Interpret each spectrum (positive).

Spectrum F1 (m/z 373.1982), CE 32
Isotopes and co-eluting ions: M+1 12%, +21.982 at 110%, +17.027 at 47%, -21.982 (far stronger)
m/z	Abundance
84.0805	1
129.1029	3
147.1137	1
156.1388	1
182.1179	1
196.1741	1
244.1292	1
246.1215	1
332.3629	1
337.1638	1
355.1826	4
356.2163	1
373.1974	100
Low-mass fragments fit 156.1388 C9H18NO+, 129.1029 C6H13N2O+, 84.0805 C5H10N+. Often a marker: 84.0805 (lysine or pipecolate immonium); isomers are possible. Elutes at 9.6 min.

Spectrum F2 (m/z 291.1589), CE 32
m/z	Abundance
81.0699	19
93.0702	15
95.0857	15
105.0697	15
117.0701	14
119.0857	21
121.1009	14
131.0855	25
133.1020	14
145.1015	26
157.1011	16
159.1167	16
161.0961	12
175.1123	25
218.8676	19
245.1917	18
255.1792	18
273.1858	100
Ion formula probably C17H23O4+. Estimated probability 0.84. The spectrum may be mixed. Elutes at 9.6 min.
Peak assignments: 175.1123 C12H15O+; 161.0961 C11H13O+; 159.1167 C12H15+; 157.1011 C12H13+; 145.1015 C11H13+; 133.1020 C10H13+; 131.0855 C10H11+; 121.1009 C9H13+; 119.0857 C9H11+; 117.0701 C9H9+; 105.0697 C8H9+; 95.0857 C7H11+; 93.0702 C7H9+; 81.0699 C6H9+

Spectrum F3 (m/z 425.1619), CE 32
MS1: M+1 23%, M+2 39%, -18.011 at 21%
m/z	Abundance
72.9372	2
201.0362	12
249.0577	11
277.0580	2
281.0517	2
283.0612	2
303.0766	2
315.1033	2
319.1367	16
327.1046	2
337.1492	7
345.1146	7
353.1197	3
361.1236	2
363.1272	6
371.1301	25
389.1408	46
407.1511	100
Candidate ion formulas, none certain: C20H26N4NaO3S+, score 0.11. Losses from the precursor: H2O to 407.1511, 2 H2O to 389.1408, 3 H2O to 371.1301. Elutes at 9.6 min.

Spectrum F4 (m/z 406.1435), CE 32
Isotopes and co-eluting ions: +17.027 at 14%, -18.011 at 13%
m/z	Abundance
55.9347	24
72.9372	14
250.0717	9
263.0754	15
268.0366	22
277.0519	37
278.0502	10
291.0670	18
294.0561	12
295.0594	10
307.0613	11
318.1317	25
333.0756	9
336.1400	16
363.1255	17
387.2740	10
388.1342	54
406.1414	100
Losses from the precursor: H2O to 388.1342. Elutes at 9.6 min.

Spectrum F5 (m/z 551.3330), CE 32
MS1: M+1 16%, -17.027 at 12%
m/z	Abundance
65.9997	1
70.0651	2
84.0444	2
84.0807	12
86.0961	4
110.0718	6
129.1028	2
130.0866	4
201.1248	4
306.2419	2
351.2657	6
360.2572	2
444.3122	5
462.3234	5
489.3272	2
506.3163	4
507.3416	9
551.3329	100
Low-mass fragments fit 130.0866 C6H12NO2+, 129.1028 C6H13N2O+, 86.0961 C5H12N+, 84.0807 C5H10N+, 84.0444 C4H6NO+, 70.0651 C4H8N+. Often a marker: 86.0961 (leucine or isoleucine immonium), 84.0807 (lysine or pipecolate immonium), 70.0651 (proline immonium); isomers are possible. Elutes at 9.6 min.

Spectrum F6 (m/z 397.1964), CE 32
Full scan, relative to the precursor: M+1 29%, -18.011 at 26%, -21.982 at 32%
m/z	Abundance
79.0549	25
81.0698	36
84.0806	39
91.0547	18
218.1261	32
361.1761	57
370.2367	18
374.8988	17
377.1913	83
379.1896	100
Losses from the precursor: HF to 377.1913, 2 H2O to 361.1761. Low-mass fragments fit 91.0547 C7H7+, 84.0806 C5H10N+, 81.0698 C6H9+. Often a marker: 91.0547 (benzyl or tropylium), 84.0806 (lysine or pipecolate immonium); isomers are possible. Elutes at 9.6 min.

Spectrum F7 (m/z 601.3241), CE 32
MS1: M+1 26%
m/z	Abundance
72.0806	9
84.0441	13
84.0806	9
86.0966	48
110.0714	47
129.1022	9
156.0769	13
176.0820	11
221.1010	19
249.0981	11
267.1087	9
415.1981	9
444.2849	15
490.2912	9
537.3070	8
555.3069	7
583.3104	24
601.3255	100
Losses from the precursor: CH2O2 + H2O to 537.3070. Low-mass fragments fit 156.0769 C6H10N3O2+, 129.1022 C6H13N2O+, 110.0714 C5H8N3+, 86.0966 C5H12N+, 84.0806 C5H10N+, 84.0441 C4H6NO+, 72.0806 C4H10N+. Often a marker: 110.0714 (histidine immonium), 86.0966 (leucine or isoleucine immonium), 84.0806 (lysine or pipecolate immonium); isomers are possible. Elutes at 9.6 min.

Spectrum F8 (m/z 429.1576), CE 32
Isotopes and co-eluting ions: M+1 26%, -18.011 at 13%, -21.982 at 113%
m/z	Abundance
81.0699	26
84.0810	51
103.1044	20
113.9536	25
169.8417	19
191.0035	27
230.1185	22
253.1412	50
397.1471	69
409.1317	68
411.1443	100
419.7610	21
Low-mass fragments fit 84.0810 C5H10N+, 81.0699 C6H9+. Often a marker: 84.0810 (lysine or pipecolate immonium); isomers are possible. Elutes at 9.6 min.

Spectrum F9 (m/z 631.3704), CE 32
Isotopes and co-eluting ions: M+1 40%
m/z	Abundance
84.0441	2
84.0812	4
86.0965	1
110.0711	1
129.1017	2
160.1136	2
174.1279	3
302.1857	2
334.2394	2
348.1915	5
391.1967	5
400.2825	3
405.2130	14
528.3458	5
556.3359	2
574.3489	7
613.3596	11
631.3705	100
Candidate ion formulas, none certain: C33H51N4O8+, score 0.34. Losses from the precursor: H2O to 613.3596. Low-mass fragments fit 174.1279 C12H16N+, 110.0711 C5H8N3+, 86.0965 C5H12N+, 84.0812 C5H10N+, 84.0441 C4H6NO+. Often a marker: 84.0812 (lysine or pipecolate immonium); isomers are possible. Elutes at 9.6 min.

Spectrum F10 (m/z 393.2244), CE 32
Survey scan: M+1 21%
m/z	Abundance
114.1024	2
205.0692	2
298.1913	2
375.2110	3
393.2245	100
Ion formula probably C20H34NaO6+. Elutes at 9.6 min.

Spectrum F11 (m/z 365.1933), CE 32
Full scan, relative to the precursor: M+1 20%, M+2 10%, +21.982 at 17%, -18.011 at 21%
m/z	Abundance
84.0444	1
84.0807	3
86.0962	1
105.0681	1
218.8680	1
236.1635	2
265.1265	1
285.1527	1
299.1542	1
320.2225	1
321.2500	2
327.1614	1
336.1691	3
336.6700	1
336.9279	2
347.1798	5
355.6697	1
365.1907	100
Low-mass fragments fit 86.0962 C5H12N+, 84.0807 C5H10N+, 84.0444 C4H6NO+. Often a marker: 86.0962 (leucine or isoleucine immonium), 84.0807 (lysine or pipecolate immonium), 84.0444 (glutamate or glutamine fragment); isomers are possible. Elutes at 9.7 min.

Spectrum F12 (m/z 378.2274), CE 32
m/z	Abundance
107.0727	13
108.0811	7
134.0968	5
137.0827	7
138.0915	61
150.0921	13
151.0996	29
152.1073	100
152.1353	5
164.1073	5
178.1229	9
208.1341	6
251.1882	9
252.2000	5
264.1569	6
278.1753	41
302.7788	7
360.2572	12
Ion formula probably C21H32NO5+. Estimated probability 0.81. The spectrum may be mixed. Elutes at 9.7 min.
Peak assignments: 278.1753 C16H24NO3+; 208.1341 C12H18NO2+; 178.1229 C11H16NO+; 164.1073 C10H14NO+; 152.1073 C9H14NO+; 151.0996 C9H13NO+•; 150.0921 C9H12NO+; 138.0915 C8H12NO+; 134.0968 C9H12N+; 108.0811 C7H10N+; 107.0727 C7H9N+•

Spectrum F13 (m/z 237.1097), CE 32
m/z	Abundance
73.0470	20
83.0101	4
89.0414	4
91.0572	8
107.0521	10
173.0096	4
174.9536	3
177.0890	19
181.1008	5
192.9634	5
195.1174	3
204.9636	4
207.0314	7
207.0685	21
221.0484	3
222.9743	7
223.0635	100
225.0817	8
Reads as siloxane background ion. Estimated probability 0.95. The spectrum may be mixed. Elutes at 9.7 min.

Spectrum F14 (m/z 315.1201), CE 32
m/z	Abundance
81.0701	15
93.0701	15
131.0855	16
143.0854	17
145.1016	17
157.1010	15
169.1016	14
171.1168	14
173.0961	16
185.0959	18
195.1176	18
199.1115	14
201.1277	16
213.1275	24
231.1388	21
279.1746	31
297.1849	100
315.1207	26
Ion formula C16H20NaO5+; adduct and structure open. Another ion of the same compound would help confirm this. Estimated probability 0.92. The spectrum may be mixed. Elutes at 9.7 min.
Peak assignments: 315.1207 C16H20NaO5+ precursor; 231.1388 C15H19O2+ (loss of CHNaO3); 213.1275 C15H17O+; 201.1277 C14H17O+; 199.1115 C14H15O+; 195.1176 C15H15+; 185.0959 C13H13O+; 173.0961 C12H13O+; 171.1168 C13H15+; 169.1016 C13H13+; 157.1010 C12H13+; 145.1016 C11H13+; 143.0854 C11H11+; 131.0855 C10H11+; 93.0701 C7H9+; 81.0701 C6H9+

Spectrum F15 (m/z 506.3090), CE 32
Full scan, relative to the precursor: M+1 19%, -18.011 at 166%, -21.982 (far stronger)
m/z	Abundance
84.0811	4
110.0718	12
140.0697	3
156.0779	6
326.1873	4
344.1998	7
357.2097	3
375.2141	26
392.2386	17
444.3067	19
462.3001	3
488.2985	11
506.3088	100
Ion formula probably C26H45NNaO7+. Another ion of the same compound would help confirm this. Estimated probability 0.68. Elutes at 9.7 min.
Peak assignments: 506.3088 C26H45NNaO7+ precursor; 488.2985 C26H43NNaO6+ (loss of H2O); 375.2141 C20H32NaO5+; 156.0779 C9H11NNa+; 84.0811 C5H10N+

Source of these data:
Species: Homo sapiens
Instrument: Thermo Q Exactive HF-X Orbitrap
Study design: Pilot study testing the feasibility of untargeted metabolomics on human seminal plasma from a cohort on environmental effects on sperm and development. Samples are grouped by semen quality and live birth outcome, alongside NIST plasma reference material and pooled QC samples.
This injection: birth outcome: Live birth; material: seminal plasma; clinical group: normal semen quality; chromatography: Reversed phase; Acquity UPLC HSS T3 C18 (100 x 2.1mm, 1.8um)
Dataset: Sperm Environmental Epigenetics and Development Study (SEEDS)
